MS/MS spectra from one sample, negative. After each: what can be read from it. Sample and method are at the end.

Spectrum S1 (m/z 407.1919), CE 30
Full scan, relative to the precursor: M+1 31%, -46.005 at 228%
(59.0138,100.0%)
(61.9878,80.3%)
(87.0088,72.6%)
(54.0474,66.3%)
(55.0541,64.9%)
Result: Ion formula probably C18H31O10-. This scan alone may not settle the call. Eluted at 994 s.
Annotated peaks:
- m/z 59.0138 C2H3O2-
- m/z 87.0088 C3H3O3-

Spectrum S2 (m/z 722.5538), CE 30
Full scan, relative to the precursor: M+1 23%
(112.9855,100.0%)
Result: Likely the lipid Cer 38:1;O3 (C38H75NO4, [M+CF3COO]-). Another ion of the same compound would help confirm this. Eluted at 994 s.
Annotated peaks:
- m/z 112.9855 C2F3O2-

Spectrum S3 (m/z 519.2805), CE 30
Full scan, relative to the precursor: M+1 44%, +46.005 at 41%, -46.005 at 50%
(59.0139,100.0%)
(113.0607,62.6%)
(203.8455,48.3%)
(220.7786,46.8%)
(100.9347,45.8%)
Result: Ion formula probably C25H43O11-. This scan alone may not settle the call. Eluted at 994 s.
Annotated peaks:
- m/z 59.0139 C2H3O2-
- m/z 113.0607 C6H9O2-

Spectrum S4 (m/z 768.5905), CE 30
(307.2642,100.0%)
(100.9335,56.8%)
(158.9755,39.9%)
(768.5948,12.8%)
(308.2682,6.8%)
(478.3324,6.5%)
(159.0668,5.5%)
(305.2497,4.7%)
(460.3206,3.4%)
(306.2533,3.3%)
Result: C44H83NO7P-; most likely C44H84NO7P as [M-H]-. No structure assigned. The spectrum may be mixed. Eluted at 995 s.
Annotated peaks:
- m/z 159.0668 C7H11O4-
- m/z 307.2642 C20H35O2-
- m/z 768.5948 precursor

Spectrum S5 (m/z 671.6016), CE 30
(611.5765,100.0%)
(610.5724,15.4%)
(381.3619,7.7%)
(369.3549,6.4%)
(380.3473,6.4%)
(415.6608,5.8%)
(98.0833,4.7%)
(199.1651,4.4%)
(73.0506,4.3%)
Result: Composition C40H80NO6-; not identified further. The selected precursor is its M+1 isotope peak. The spectrum may be mixed. Eluted at 995 s.

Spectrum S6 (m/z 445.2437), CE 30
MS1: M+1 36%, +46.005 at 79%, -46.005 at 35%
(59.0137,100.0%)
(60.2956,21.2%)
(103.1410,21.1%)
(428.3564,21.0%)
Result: Ion formula probably C22H37O9-. This scan alone may not settle the call. Eluted at 995 s.
Annotated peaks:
- m/z 59.0137 C2H3O2-

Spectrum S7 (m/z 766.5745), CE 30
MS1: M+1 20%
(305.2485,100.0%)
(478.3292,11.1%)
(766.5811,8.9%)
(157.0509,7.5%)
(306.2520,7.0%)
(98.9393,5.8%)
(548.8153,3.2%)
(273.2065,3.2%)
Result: C44H81NO7P-; most likely C44H82NO7P as [M-H]-. No structure assigned. Class: Glycerophospholipids. Eluted at 996 s.
Annotated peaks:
- m/z 157.0509 C7H9O4-
- m/z 305.2485 C20H33O2-
- m/z 478.3292 C24H49NO6P-
- m/z 766.5811 precursor

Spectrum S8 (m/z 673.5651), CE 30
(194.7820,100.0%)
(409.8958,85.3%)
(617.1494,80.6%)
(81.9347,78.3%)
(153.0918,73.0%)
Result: Reads as inorganic or metal-containing ion. Eluted at 996 s.

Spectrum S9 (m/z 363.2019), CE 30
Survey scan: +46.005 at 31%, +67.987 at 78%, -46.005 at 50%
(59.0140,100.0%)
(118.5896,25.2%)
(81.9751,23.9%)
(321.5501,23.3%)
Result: Composition C17H31O8-; not identified further. This scan alone may not settle the call. Eluted at 996 s.
Annotated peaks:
- m/z 59.0140 C2H3O2-

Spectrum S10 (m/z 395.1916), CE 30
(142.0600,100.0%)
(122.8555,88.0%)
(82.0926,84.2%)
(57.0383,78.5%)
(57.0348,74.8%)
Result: Ion formula probably C17H31O10-. Another ion of the same compound would help confirm this. Much of the strong signal is not assigned to this ion. The spectrum may be mixed. Eluted at 996 s.

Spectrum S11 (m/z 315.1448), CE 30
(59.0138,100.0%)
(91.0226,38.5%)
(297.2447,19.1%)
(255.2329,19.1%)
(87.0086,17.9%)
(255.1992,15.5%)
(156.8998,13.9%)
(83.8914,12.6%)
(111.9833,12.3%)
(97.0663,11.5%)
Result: Ion formula probably C15H23O7-. This scan alone may not settle the call. The spectrum may be mixed. Eluted at 996 s.

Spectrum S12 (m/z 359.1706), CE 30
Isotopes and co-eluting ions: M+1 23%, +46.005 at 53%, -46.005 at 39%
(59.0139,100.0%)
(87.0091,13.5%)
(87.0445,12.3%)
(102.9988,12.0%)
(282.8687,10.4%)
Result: Ion formula probably C17H27O8-. Eluted at 996 s.
Annotated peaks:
- m/z 59.0139 C2H3O2-
- m/z 87.0091 C3H3O3-
- m/z 87.0445 C4H7O2-

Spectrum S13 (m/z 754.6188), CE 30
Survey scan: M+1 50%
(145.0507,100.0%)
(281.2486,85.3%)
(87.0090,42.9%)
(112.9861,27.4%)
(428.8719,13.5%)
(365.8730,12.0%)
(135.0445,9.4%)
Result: Unassigned. Eluted at 996 s.

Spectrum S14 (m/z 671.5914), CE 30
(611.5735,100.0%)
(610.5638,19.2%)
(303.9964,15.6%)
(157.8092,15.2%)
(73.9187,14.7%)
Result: Reads as inorganic or metal-containing ion. The spectrum may be mixed. Eluted at 997 s.

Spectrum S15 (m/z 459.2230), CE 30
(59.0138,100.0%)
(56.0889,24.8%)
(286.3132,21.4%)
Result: Ion formula probably C22H35O10-. This scan alone may not settle the call. The spectrum may be mixed. Eluted at 997 s.
Annotated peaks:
- m/z 59.0138 C2H3O2-

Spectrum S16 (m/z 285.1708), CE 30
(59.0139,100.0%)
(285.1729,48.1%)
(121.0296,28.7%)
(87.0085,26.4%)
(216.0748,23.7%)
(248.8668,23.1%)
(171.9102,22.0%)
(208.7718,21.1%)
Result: Ion formula probably C15H25O5-. The spectrum may be mixed. Eluted at 997 s.
Annotated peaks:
- m/z 59.0139 C2H3O2-
- m/z 87.0085 C3H3O3-
- m/z 121.0296 C7H5O2-
- m/z 285.1729 precursor

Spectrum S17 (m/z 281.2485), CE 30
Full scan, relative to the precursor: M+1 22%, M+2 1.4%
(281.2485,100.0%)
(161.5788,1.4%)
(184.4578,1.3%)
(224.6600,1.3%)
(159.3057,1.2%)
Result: Ion formula probably C18H33O2-. This scan alone may not settle the call. Eluted at 998 s.

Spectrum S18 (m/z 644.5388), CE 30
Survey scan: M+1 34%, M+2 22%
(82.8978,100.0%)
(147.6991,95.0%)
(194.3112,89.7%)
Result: Ion formula probably C38H75ClNO4-. Another ion of the same compound would help confirm this. Much of the strong signal is not assigned to this ion. Eluted at 998 s.

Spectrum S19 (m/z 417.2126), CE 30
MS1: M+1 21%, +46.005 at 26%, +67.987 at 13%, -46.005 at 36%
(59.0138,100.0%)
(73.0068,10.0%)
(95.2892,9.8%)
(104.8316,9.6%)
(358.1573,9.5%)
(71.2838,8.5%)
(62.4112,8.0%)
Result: Composition C20H33O9-; not identified further. This scan alone may not settle the call. Eluted at 998 s.
Annotated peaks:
- m/z 59.0138 C2H3O2-

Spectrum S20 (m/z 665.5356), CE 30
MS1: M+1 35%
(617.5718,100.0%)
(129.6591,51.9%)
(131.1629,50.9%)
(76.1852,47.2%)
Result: Reads as inorganic or metal-containing ion. This scan alone may not settle the call. Eluted at 998 s.

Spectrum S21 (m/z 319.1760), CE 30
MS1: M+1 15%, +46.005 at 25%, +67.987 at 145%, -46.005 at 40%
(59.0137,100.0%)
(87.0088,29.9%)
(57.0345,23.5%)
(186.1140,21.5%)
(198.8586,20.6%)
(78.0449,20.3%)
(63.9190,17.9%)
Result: Ion formula probably C15H27O7-. Another ion of the same compound would help confirm this. Eluted at 999 s.
Annotated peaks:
- m/z 57.0345 C3H5O-
- m/z 59.0137 C2H3O2-
- m/z 87.0088 C3H3O3-

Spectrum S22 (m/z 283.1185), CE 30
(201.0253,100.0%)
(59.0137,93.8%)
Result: Ion formula probably C14H19O6-. This scan alone may not settle the call. The spectrum may be mixed. Eluted at 999 s.

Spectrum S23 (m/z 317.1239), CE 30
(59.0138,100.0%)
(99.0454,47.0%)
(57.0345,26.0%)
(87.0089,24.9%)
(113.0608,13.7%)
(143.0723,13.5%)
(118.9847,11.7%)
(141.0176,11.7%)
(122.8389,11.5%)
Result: Ion formula probably C14H21O8-. The spectrum may be mixed. Eluted at 999 s.
Annotated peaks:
- m/z 57.0345 C3H5O-
- m/z 59.0138 C2H3O2-
- m/z 87.0089 C3H3O3-
- m/z 99.0454 C5H7O2-
- m/z 113.0608 C6H9O2-
- m/z 143.0723 C7H11O3-

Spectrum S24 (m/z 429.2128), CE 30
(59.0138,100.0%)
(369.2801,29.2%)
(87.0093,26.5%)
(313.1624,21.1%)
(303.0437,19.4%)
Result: Ion formula probably C21H33O9-. This scan alone may not settle the call. The spectrum may be mixed. Eluted at 999 s.
Annotated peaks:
- m/z 59.0138 C2H3O2-
- m/z 87.0093 C3H3O3-

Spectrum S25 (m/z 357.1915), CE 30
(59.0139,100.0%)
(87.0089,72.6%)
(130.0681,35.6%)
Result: Composition C18H29O7-; not identified further. The spectrum may be mixed. Eluted at 1000 s.
Annotated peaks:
- m/z 59.0139 C2H3O2-
- m/z 87.0089 C3H3O3-

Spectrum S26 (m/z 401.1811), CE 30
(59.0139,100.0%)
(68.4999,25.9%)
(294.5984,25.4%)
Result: Composition C19H29O9-; not identified further. This scan alone may not settle the call. The spectrum may be mixed. Eluted at 1000 s.
Annotated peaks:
- m/z 59.0139 C2H3O2-

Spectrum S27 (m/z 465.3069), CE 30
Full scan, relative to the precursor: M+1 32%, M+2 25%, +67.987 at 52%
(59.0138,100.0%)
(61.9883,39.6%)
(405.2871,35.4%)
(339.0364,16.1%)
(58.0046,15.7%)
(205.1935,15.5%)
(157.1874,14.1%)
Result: Mass differences fit C2H4O2 to 405.2871. Eluted at 1000 s.

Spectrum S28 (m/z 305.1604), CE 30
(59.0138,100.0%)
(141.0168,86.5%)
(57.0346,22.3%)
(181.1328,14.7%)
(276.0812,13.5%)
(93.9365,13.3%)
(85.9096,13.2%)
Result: Ion formula probably C14H25O7-. This scan alone may not settle the call. The spectrum may be mixed. Eluted at 1000 s.

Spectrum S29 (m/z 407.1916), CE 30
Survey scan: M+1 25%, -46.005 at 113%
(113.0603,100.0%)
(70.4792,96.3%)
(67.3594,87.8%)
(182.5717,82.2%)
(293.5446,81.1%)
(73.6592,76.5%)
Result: Composition C18H31O10-; not identified further. Another ion of the same compound would help confirm this. Much of the strong signal is not assigned to this ion. Eluted at 1000 s.

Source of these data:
Source: Caenorhabditis elegans
Mass spectrometer: Thermo Orbitrap ID-X Tribrid
Material: whole worms (day 1 adults)
Time: day 1 adult
Genotype: osm-8(dr170) mutant
Method: negative mode lipidomics, C18
Medium: NGM plates with OP50, 51 mM NaCl
Run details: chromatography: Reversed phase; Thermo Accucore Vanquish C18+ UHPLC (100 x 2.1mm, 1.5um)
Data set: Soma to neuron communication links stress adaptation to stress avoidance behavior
